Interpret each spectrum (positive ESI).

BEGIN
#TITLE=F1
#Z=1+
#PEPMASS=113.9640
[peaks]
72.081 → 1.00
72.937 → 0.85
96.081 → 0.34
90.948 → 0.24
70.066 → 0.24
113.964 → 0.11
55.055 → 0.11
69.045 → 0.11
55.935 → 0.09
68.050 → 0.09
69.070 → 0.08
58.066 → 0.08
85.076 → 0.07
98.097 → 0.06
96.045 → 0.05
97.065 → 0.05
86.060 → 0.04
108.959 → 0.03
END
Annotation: Likely iron adduct ion: FeC2H4NO+. This scan alone may not settle the call. RT 0.1 min.

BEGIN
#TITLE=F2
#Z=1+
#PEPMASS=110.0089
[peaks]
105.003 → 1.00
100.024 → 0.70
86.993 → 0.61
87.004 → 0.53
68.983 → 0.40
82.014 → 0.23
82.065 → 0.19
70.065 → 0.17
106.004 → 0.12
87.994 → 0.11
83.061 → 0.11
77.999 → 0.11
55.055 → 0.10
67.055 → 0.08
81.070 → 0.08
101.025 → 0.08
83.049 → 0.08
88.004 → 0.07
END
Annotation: Likely magnesium adduct ion: MgC3H4NO2+. RT 0.1 min.

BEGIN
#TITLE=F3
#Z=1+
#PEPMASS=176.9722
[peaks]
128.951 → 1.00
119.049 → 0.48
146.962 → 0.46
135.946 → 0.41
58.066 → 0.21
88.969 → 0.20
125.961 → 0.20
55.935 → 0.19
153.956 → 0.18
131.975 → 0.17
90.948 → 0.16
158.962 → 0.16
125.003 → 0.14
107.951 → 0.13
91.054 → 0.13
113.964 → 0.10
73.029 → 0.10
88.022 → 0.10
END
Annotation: Likely inorganic or metal-containing ion. RT 0.1 min.

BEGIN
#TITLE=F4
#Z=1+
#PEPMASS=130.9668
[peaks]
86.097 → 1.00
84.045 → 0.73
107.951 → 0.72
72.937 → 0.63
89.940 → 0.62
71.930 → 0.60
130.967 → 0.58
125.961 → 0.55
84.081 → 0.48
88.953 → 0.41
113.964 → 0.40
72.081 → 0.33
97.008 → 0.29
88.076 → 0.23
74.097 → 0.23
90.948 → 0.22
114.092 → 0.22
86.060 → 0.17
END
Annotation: Likely iron adduct ion: FeC2H5NO2+. RT 0.1 min.

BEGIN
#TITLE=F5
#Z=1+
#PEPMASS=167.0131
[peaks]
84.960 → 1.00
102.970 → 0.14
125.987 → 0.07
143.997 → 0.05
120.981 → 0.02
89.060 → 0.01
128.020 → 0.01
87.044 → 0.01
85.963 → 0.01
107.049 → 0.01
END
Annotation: Likely inorganic or metal-containing ion. RT 0.1 min.

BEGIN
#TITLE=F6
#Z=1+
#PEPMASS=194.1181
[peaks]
194.118 → 1.00 (C11H16NO2+ (precursor))
135.044 → 0.53 (C8H7O2+)
89.060 → 0.34
58.066 → 0.16 (C3H8N+)
73.029 → 0.13 (C3H5O2+)
130.017 → 0.08
133.086 → 0.07
125.964 → 0.07
131.951 → 0.06
149.962 → 0.05
172.978 → 0.05
170.973 → 0.04
126.972 → 0.04
151.097 → 0.04
84.938 → 0.03
140.952 → 0.03
109.046 → 0.03
176.972 → 0.03
END
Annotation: Best ion formula, uncertain: C11H16NO2+. RT 0.2 min.
Candidates for C11H16NO2 [M]+, with the chance of each: (3-carboxyphenyl)methyl-trimethylazanium, C[N+](C)(C)Cc1cccc(C(=O)O)c1: 0.39 | (4-carboxyphenyl)methyl-trimethylazanium, C[N+](C)(C)Cc1ccc(C(=O)O)cc1: 0.05 | not listed: 0.56

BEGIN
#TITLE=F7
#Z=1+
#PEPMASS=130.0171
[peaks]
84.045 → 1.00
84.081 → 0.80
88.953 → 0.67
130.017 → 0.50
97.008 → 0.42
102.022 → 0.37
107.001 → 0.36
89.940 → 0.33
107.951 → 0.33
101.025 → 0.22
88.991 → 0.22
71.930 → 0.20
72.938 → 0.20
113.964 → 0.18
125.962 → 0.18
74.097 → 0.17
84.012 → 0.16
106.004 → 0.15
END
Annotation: Neutral losses: CO to 102.022, CH2O2 to 84.012. No formula scored well. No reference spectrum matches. RT 0.2 min.

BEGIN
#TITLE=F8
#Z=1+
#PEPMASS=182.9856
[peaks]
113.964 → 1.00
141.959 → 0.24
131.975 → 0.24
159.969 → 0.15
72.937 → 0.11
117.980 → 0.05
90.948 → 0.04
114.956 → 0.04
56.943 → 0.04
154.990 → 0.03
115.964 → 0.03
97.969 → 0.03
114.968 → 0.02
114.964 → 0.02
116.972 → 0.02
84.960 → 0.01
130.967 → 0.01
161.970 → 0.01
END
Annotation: Likely inorganic or metal-containing ion. RT 0.2 min.

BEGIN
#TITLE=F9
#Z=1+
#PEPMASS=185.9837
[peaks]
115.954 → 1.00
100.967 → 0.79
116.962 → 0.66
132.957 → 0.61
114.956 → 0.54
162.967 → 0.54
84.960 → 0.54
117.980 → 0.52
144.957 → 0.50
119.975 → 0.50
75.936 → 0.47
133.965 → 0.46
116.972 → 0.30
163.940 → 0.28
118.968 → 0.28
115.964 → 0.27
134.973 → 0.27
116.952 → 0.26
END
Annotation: Likely inorganic or metal-containing ion. RT 0.2 min.

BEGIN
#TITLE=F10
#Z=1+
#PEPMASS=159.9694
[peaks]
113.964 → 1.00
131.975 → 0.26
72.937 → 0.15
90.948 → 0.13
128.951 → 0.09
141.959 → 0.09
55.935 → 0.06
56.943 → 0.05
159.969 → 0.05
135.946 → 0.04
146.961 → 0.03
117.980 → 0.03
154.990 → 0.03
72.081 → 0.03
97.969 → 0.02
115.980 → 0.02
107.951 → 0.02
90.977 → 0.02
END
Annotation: Likely inorganic or metal-containing ion. RT 0.2 min.

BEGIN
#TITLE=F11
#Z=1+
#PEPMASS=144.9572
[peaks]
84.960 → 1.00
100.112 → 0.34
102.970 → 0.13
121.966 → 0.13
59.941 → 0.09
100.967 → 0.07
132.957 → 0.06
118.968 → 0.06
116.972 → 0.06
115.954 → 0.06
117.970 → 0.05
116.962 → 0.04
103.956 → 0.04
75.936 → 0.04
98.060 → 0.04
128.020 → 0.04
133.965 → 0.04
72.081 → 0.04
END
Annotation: Likely inorganic or metal-containing ion. RT 0.2 min.

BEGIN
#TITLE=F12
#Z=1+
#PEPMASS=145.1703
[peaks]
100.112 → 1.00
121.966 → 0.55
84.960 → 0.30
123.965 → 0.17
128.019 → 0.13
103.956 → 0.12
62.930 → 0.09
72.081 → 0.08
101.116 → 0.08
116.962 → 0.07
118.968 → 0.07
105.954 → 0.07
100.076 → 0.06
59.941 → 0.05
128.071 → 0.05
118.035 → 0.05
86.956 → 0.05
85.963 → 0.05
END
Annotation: C8H21N2+; most likely C8H20N2 as [M+H]+. No structure assigned. Some main peaks are unassigned, so the spectrum may be mixed. RT 0.3 min.

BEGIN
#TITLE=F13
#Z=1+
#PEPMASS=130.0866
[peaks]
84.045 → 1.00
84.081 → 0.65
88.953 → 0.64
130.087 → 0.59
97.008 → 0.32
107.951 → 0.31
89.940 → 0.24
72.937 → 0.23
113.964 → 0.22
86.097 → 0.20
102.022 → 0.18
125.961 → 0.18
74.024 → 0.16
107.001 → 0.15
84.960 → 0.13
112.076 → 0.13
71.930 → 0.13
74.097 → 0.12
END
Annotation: C6H12NO2+; most likely C6H11NO2 as [M+H]+. No structure assigned. RT 0.3 min.

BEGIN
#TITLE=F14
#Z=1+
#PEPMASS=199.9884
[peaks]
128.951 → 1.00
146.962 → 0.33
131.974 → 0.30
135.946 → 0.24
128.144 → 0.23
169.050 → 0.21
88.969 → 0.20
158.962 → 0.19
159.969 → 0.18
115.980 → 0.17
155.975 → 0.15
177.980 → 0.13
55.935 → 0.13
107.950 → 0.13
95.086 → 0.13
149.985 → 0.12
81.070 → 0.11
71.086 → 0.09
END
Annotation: Likely inorganic or metal-containing ion. RT 0.4 min.

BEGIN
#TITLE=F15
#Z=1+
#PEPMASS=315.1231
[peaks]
149.060 → 1.00 (C9H9O2+)
105.034 → 0.18 (C7H5O+)
150.063 → 0.11
176.101 → 0.02
312.295 → 0.02
247.810 → 0.02
240.138 → 0.02
50.049 → 0.02
57.067 → 0.02
53.048 → 0.02
END
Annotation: [M+H]+ of C18H18O5; best candidate, uncertain: Diethylene glycol dibenzoate, O=C(OCCOCCOC(=O)c1ccccc1)c1ccccc1. RT 0.4 min.
Candidates for C18H18O5 [M+H]+, with the chance of each: Diethylene glycol dibenzoate, O=C(OCCOCCOC(=O)c1ccccc1)c1ccccc1: 0.68 | not listed: 0.32

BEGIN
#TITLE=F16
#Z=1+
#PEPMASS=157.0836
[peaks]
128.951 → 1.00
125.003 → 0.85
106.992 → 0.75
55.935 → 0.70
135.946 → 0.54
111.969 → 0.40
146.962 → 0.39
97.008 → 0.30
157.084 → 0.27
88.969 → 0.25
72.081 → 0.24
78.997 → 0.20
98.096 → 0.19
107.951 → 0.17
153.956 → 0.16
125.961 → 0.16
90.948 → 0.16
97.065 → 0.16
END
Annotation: The ion is C6H14NaO3+. This ion alone may not settle the call. Some main peaks are unassigned, so the spectrum may be mixed. RT 0.4 min.

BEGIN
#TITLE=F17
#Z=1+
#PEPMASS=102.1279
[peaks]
102.128 → 1.00 (C6H16N+ (precursor))
74.097 → 0.14 (C4H12N+)
84.960 → 0.11
58.066 → 0.05 (C3H8N+)
60.045 → 0.04
56.965 → 0.03
57.070 → 0.03 (C4H9+)
60.056 → 0.02
85.029 → 0.02
72.081 → 0.02 (C4H10N+)
56.050 → 0.01
74.060 → 0.01
97.008 → 0.01
79.018 → 0.01
61.040 → 0.01
84.045 → 0.01
78.997 → 0.01
END
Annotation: C6H16N+; most likely C6H15N as [M+H]+. No structure assigned. RT 0.4 min.
Candidates for C6H15N [M+H]+, with the chance of each: Triethylamine, CCN(CC)CC: 0.62 | not listed: 0.38

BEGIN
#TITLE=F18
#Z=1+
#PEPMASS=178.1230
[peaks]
178.123 → 1.00 (C11H16NO+ (precursor))
119.049 → 0.52 (C8H7O+)
73.029 → 0.44
58.066 → 0.19 (C3H8N+)
131.975 → 0.18
91.054 → 0.11 (C7H7+)
147.044 → 0.10
121.065 → 0.09 (C8H9O+)
55.018 → 0.07 (C3H3O+)
120.053 → 0.07
115.979 → 0.06
161.843 → 0.05
93.127 → 0.05
128.951 → 0.05
85.018 → 0.05
80.964 → 0.04
88.022 → 0.04
59.955 → 0.04
END
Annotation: Best ion formula, uncertain: C11H16NO+. RT 0.5 min.
Candidates for C11H16NO [M]+, with the chance of each: (2-formylphenyl)methyl-trimethylazanium, C[N+](C)(C)Cc1ccccc1C=O: 0.09 | trimethyl(phenacyl)azanium, C[N+](C)(C)CC(=O)c1ccccc1: 0.09 | (3-formylphenyl)methyl-trimethylazanium, C[N+](C)(C)Cc1cccc(C=O)c1: 0.05 | [(E)-2-(4-hydroxyphenyl)ethenyl]-trimethylazanium, C[N+](C)(C)C=Cc1ccc(O)cc1: 0.03 | not listed: 0.74

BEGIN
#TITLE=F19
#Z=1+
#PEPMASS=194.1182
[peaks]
194.118 → 1.00 (C11H16NO2+ (precursor))
89.060 → 0.82
135.044 → 0.50 (C8H7O2+)
58.066 → 0.20 (C3H8N+)
133.086 → 0.16
73.029 → 0.08 (C3H5O2+)
149.962 → 0.06
172.978 → 0.06
107.070 → 0.06
170.973 → 0.06
126.972 → 0.05
136.048 → 0.05
131.951 → 0.04
87.044 → 0.03
107.049 → 0.03
151.097 → 0.03
154.967 → 0.03
124.918 → 0.03
END
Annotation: Best ion formula, uncertain: C11H16NO2+. RT 0.6 min.
Candidates for C11H16NO2 [M]+, with the chance of each: (3-carboxyphenyl)methyl-trimethylazanium, C[N+](C)(C)Cc1cccc(C(=O)O)c1: 0.39 | (4-carboxyphenyl)methyl-trimethylazanium, C[N+](C)(C)Cc1ccc(C(=O)O)cc1: 0.05 | not listed: 0.56

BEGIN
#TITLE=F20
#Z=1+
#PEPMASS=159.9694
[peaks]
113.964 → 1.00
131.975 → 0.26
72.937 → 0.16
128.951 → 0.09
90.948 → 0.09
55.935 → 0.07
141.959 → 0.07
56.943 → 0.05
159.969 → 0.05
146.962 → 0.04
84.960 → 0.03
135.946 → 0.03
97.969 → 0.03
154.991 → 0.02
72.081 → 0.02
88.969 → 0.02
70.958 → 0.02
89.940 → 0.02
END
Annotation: Likely inorganic or metal-containing ion. RT 0.6 min.

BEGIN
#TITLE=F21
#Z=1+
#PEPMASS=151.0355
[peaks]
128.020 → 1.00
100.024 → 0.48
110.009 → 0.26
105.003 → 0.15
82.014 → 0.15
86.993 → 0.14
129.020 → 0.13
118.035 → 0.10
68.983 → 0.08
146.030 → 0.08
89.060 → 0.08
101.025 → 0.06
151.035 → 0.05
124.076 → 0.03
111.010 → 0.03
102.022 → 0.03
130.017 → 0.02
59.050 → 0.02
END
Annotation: Likely magnesium adduct ion: MgC5H7N2O2+. RT 0.6 min.

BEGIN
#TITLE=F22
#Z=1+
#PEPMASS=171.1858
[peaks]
100.112 → 1.00 (C6H14N+)
142.147 → 0.21
148.977 → 0.18
130.967 → 0.14
171.186 → 0.09 (C10H23N2+ (precursor))
88.953 → 0.09
72.081 → 0.08 (C4H10N+)
86.097 → 0.07 (C5H12N+)
113.108 → 0.07 (C6H13N2+)
89.071 → 0.07
128.144 → 0.06 (C8H18N+)
101.116 → 0.06
84.960 → 0.05
107.951 → 0.05
72.045 → 0.04
89.940 → 0.04
125.961 → 0.03
100.076 → 0.03
END
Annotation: C10H23N2+; most likely C10H22N2 as [M+H]+. No structure assigned. RT 0.6 min.
Candidates for C10H22N2 [M+H]+, with the chance of each: N,N,N',N'-tetraethylethene-1,2-diamine, CCN(C=CN(CC)CC)CC: 0.17 | not listed: 0.83

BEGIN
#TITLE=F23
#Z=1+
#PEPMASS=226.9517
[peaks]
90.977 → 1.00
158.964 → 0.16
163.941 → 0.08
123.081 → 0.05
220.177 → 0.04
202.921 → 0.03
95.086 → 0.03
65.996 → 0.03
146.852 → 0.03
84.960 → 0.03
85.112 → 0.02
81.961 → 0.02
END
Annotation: Likely inorganic or metal-containing ion. RT 0.7 min.

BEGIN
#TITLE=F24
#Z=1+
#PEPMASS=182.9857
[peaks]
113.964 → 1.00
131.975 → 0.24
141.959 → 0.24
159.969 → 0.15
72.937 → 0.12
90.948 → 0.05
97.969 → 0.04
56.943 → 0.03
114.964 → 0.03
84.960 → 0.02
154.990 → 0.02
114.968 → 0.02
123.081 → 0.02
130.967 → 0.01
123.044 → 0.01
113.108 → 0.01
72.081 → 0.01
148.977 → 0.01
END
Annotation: Likely inorganic or metal-containing ion. RT 0.7 min.

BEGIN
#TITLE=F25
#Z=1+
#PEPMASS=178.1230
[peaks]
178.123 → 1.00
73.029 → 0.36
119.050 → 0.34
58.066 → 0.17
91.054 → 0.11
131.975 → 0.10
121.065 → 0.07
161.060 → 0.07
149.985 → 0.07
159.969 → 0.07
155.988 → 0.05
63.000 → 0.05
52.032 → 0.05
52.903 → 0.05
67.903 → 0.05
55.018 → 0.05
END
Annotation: Best ion formula, uncertain: C11H16NO+. RT 0.9 min.

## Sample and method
Mass spectrometer: Q Exactive
Run type: blank
Project: U19 T1000 Serum Untargeted Metabolomics
Keywords: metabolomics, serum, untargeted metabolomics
